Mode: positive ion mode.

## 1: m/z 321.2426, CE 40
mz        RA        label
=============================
303.231   480
303.160   278
300.948   167
289.141   834
177.054   248
159.116   153       C12H15+ (C8H18O3 lost)
149.096   138       C10H13O+ (C10H20O2 lost)
147.116   154       C11H15+ (C9H18O3 lost)
146.060   217
145.028   148
137.132   182       C10H17+ (C10H16O3 lost)
137.096   233       C9H13O+ (C11H20O2 lost)
135.116   214       C10H15+ (C10H18O3 lost)
135.080   274       C9H11O+ (C11H22O2 lost)
133.101   210       C10H13+ (C10H20O3 lost)
125.060   146       C7H9O2+ (C13H24O lost)
123.117   477       C9H15+ (C11H18O3 lost)
121.101   405       C9H13+
119.085   271       C9H11+
111.081   351       C7H11O+
109.102   552       C8H13+
109.065   999       C7H9O+
107.086   374       C8H11+
105.070   246       C8H9+
97.065    151       C6H9O+
95.086    551       C7H11+
95.049    591       C6H7O+
93.070    506       C7H9+
85.065    163       C5H9O+
83.050    317       C5H7O+
81.070    846       C6H9+
79.055    193       C6H7+
71.050    165       C4H7O+
69.070    322       C5H9+
67.055    176       C5H7+
55.055    312       C4H7+
Best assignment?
Ion C20H33O3+, likely [M+H]+ of C20H32O3; structure open. The spectrum may be mixed. Elutes at 345 s.

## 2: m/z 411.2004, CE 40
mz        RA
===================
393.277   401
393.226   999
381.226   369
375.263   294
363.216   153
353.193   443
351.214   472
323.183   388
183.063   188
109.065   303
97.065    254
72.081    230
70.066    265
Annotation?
Small ions: 109.065 C7H9O+, 97.065 C6H9O+, 72.081 C4H10N+, 70.066 C4H8N+. Often a marker: 70.066 (proline immonium); isomers are possible. Formula: undetermined. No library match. The spectrum may be mixed. Elutes at 345 s.

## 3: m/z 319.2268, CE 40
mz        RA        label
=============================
319.227   999       precursor
302.248   887
302.212   67
301.215   212
274.254   117
260.112   116
200.092   77
195.029   87
161.097   91        C11H13O+ (C9H18O2 lost)
159.118   74        C12H15+ (C8H16O3 lost)
149.120   88
149.096   104       C10H13O+ (C10H18O2 lost)
148.112   79
147.116   79
145.101   138       C11H13+ (C9H18O3 lost)
137.096   80        C9H13O+ (C11H18O2 lost)
135.117   76        C10H15+ (C10H16O3 lost)
135.080   94        C9H11O+ (C11H20O2 lost)
133.101   101       C10H13+ (C10H18O3 lost)
123.117   163       C9H15+ (C11H16O3 lost)
121.101   163       C9H13+ (C11H18O3 lost)
119.085   127       C9H11+
109.101   151       C8H13+
109.065   181       C7H9O+
107.085   124       C8H11+
105.070   118       C8H9+
95.086    158       C7H11+
95.050    356       C6H7O+
93.070    167       C7H9+
83.049    93        C5H7O+
81.070    257       C6H9+
79.055    69        C6H7+
71.050    75        C4H7O+
67.055    83        C5H7+
64.978    191
55.055    88        C4H7+
Best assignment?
Composition C20H31O3+; not identified further. The spectrum may be mixed. Elutes at 345 s.

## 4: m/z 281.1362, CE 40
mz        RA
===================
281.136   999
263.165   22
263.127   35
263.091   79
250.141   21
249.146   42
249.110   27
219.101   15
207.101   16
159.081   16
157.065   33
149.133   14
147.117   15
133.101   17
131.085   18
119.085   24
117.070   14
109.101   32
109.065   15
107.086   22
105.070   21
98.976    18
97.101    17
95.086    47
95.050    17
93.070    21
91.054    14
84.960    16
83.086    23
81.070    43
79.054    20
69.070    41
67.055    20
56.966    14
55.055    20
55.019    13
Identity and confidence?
Precursor loses H2O to 263.127, CH4O to 249.110. Small ions: 149.133 C11H17+, 133.101 C10H13+, 131.085 C10H11+, 117.070 C9H9+, 109.101 C8H13+, 109.065 C7H9O+, 107.086 C8H11+, 105.070 C8H9+, 97.101 C7H13+, 95.086 C7H11+, 95.050 C6H7O+, 93.070 C7H9+, 91.054 C7H7+, 83.086 C6H11+, 81.070 C6H9+, 79.054 C6H7+, 69.070 C5H9+, 67.055 C5H7+, 55.055 C4H7+, 55.019 C3H3O+. Often a marker: 91.054 (benzyl or tropylium); isomers are possible. Formula: undetermined. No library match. The spectrum may be mixed. Elutes at 345 s.

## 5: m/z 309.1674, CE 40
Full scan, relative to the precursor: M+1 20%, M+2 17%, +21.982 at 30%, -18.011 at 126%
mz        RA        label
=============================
309.167   999       precursor
300.970   16
295.086   27
291.196   24
291.157   24        C15H24NaO4+ (H2O lost)
281.116   19
277.141   55        C14H22NaO4+ (CH4O lost)
277.082   17
251.124   12
249.090   11
241.081   19
234.068   11
216.882   62
177.055   25
147.044   13        C9H7O2+ (C6H19NaO3 lost)
145.029   19
135.081   12        C9H11O+ (C6H15NaO4 lost)
119.085   13        C9H11+ (C6H15NaO5 lost)
109.102   17        C8H13+
109.065   16        C7H9O+
107.085   17        C8H11+
107.049   12        C7H7O+
105.070   16        C8H9+
95.086    21        C7H11+
95.050    10        C6H7O+
93.070    18        C7H9+
91.055    14        C7H7+
85.029    11        C4H5O2+
84.960    18
81.070    25        C6H9+
79.055    12        C6H7+
69.034    10        C4H5O+
67.055    15        C5H7+
64.978    11
57.034    12        C3H5O+
56.965    17
Annotation?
Ion C15H26NaO5+, likely [M+Na]+ of C15H26O5; structure open. This scan alone may not settle the call. Elutes at 346 s.

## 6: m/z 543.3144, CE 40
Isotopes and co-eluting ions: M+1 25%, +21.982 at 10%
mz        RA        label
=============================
543.315   999       precursor
525.302   12
481.315   25        C25H46NaO7+ (CH2O3 lost)
399.274   9
381.261   95        C20H38NaO5+ (C6H10O5 lost)
363.251   83        C20H36NaO4+ (C6H12O6 lost)
343.172   25
311.219   5
307.189   12        C16H28NaO4+
300.971   11
223.131   6         C11H20NaO3+
203.053   35        C6H12NaO6+
185.042   24        C6H10NaO5+
69.071    5         C5H9+
64.978    10
What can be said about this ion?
Ion C26H48NaO10+, likely [M+Na]+ of C26H48O10; structure open. Elutes at 346 s.

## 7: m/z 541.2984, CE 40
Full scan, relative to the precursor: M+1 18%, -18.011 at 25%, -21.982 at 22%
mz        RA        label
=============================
541.300   999       precursor
523.291   22        C26H44NaO9+ (H2O lost)
493.103   11
379.246   147       C20H36NaO5+ (C6H10O5 lost)
379.083   17
361.235   52        C20H34NaO4+ (C6H12O6 lost)
300.985   21
300.945   20
266.947   10
214.257   107
197.116   13        C9H18NaO3+
187.843   11
185.043   26        C6H10NaO5+
79.055    11        C6H7+
70.066    10
64.978    31
51.002    9
What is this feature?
Ion C26H46NaO10+, likely [M+Na]+ of C26H46O10; structure open. This scan alone may not settle the call. Elutes at 346 s.

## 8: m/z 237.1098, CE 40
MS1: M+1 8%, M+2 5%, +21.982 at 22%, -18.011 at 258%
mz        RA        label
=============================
237.110   999       precursor
223.064   38
219.139   37
219.100   48        C11H16NaO3+ (H2O lost)
205.084   36        C10H14NaO3+ (CH4O lost)
205.050   20
191.143   18
177.127   17
177.091   17        C11H13O2+ (H5NaO2 lost)
163.039   23
159.117   17
149.096   25        C10H13O+ (CH5NaO3 lost)
145.101   21        C11H13+ (H5NaO4 lost)
135.117   17        C10H15+ (CH3NaO4 lost)
135.080   27        C9H11O+ (C2H7NaO3 lost)
131.086   83        C10H11+ (CH7NaO4 lost)
121.101   25        C9H13+ (C2H5NaO4 lost)
121.065   17        C8H9O+ (C3H9NaO3 lost)
119.085   25        C9H11+ (C2H7NaO4 lost)
109.101   23        C8H13+ (C3H5NaO4 lost)
109.065   33        C7H9O+ (C4H9NaO3 lost)
107.086   35        C8H11+ (C3H7NaO4 lost)
105.070   24        C8H9+ (C3H9NaO4 lost)
95.086    35        C7H11+ (C4H7NaO4 lost)
95.049    19        C6H7O+ (C5H11NaO3 lost)
93.070    38        C7H9+ (C4H9NaO4 lost)
91.054    38        C7H7+ (C4H11NaO4 lost)
90.977    34
81.070    36        C6H9+ (C5H9NaO4 lost)
79.055    18        C6H7+ (C5H11NaO4 lost)
73.047    25
69.070    19        C5H9+ (C6H9NaO4 lost)
67.055    33        C5H7+ (C6H11NaO4 lost)
58.066    50
56.965    20
55.055    27        C4H7+ (C7H11NaO4 lost)
Which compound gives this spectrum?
Ion C11H18NaO4+, likely [M+Na]+ of C11H18O4; structure open. This scan alone may not settle the call. Elutes at 346 s.

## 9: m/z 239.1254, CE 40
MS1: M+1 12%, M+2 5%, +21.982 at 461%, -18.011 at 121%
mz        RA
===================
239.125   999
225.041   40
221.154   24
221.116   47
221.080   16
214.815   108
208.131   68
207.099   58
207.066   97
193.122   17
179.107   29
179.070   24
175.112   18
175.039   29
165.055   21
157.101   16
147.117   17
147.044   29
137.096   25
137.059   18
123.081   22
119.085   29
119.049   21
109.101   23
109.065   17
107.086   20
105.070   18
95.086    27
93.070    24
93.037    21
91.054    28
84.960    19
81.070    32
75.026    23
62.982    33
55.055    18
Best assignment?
Composition C11H20NaO4+; not identified further. This ion alone may not settle the call. Elutes at 346 s.

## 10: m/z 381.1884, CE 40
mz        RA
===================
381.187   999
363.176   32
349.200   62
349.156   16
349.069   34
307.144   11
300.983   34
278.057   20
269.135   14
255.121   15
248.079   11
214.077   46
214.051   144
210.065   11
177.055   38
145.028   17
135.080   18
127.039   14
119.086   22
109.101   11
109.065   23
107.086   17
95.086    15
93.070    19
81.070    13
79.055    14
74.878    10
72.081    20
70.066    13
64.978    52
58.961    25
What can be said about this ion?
Small ions: 119.086 C9H11+, 109.101 C8H13+, 107.086 C8H11+, 95.086 C7H11+, 93.070 C7H9+, 81.070 C6H9+, 79.055 C6H7+, 72.081 C4H10N+, 70.066 C4H8N+. Formula: undetermined. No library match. The spectrum may be mixed. Elutes at 346 s.

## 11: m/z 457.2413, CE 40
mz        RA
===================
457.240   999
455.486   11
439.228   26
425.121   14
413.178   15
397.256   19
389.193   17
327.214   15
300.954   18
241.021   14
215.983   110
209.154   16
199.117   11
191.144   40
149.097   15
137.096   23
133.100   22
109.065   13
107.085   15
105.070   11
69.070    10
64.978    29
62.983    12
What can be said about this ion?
Small ions: 149.097 C10H13O+, 137.096 C9H13O+, 107.085 C8H11+, 105.070 C8H9+, 69.070 C5H9+. Formula: undetermined. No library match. The spectrum may be mixed. Elutes at 346 s.

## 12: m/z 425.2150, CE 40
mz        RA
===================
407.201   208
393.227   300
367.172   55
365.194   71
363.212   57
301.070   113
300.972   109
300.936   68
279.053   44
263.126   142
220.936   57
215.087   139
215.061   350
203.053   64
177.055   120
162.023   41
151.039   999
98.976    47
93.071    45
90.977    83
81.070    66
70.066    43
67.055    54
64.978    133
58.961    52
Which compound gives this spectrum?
Best ion formula, uncertain: C20H34NaO8+. This scan alone may not settle the call. The spectrum may be mixed. Elutes at 347 s.

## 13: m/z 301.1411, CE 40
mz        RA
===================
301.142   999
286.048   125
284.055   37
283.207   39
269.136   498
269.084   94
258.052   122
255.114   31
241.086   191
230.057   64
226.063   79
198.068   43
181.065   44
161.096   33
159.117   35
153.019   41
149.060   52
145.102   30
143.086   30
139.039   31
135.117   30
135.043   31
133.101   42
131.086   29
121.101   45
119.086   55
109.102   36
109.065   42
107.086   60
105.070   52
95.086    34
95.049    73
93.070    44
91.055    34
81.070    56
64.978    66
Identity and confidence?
Best ion formula, uncertain: C16H22NaO4+. This scan alone may not settle the call. The spectrum may be mixed. Elutes at 347 s.

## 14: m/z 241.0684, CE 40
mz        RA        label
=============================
241.068   842       precursor
229.001   212
223.132   165
209.134   138
209.115   999
195.138   476
181.049   234       C9H9O4+ (H5NaO2 lost)
177.127   246
177.089   206
159.117   140
157.086   369       C8H13O3+ (CHNaO3 lost)
143.070   167       C7H11O3+ (C2H3NaO3 lost)
139.076   172       C8H11O2+ (CH3NaO4 lost)
137.096   132
135.117   196
129.091   265       C7H13O2+ (C2HNaO4 lost)
129.055   245       C6H9O3+ (C3H5NaO3 lost)
121.101   214
121.064   128       C8H9O+ (CH5NaO5 lost)
115.039   131       C5H7O3+ (C4H7NaO3 lost)
111.081   483       C7H11O+ (C2H3NaO5 lost)
107.086   178
101.060   147       C5H9O2+ (C4H5NaO4 lost)
97.065    163       C6H9O+ (C3H5NaO5 lost)
95.086    264       C7H11+ (C2H3NaO6 lost)
93.070    356       C7H9+ (C2H5NaO6 lost)
87.045    163       C4H7O2+ (C5H7NaO4 lost)
85.065    175       C5H9O+ (C4H5NaO5 lost)
83.086    156       C6H11+ (C3H3NaO6 lost)
83.050    297       C5H7O+ (C4H7NaO5 lost)
81.070    273       C6H9+ (C3H5NaO6 lost)
69.071    294       C5H9+ (C4H5NaO6 lost)
69.034    445       C4H5O+ (C5H9NaO5 lost)
67.055    151       C5H7+ (C4H7NaO6 lost)
58.066    200
55.055    142       C4H7+ (C5H7NaO6 lost)
Best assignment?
Ion C9H14NaO6+, likely [M+Na]+ of C9H14O6; structure open. This scan alone may not settle the call. The spectrum may be mixed. Elutes at 347 s.

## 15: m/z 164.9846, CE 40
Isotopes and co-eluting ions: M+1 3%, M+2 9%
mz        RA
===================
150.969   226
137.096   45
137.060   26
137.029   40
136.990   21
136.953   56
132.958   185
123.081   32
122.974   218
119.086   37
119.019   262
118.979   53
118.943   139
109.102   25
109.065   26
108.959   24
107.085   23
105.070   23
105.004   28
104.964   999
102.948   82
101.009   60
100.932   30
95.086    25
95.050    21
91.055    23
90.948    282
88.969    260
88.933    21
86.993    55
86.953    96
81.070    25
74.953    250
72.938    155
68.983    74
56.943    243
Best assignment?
Likely inorganic or metal-containing ion. Elutes at 347 s.

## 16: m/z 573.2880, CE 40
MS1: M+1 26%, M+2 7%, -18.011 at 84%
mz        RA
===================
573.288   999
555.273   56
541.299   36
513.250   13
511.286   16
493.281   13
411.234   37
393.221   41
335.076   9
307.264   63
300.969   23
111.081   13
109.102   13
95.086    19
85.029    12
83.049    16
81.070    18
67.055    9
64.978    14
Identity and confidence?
Ion C26H46NaO12+, likely [M+Na]+ of C26H46O12; structure open. Elutes at 347 s.

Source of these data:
Species: Triticum aestivum
MS platform: Thermo Q Exactive HF-X Orbitrap
Extract: 80% methanol
Method: positive polarity, C18
Material: grain
Strain: Zhengmai 7698
Sample: cultivar: ZM7698; chromatography: Reversed phase; Thermo Hypersil GOLD C18 (100 x 2.1mm, 1.9um)
Dataset: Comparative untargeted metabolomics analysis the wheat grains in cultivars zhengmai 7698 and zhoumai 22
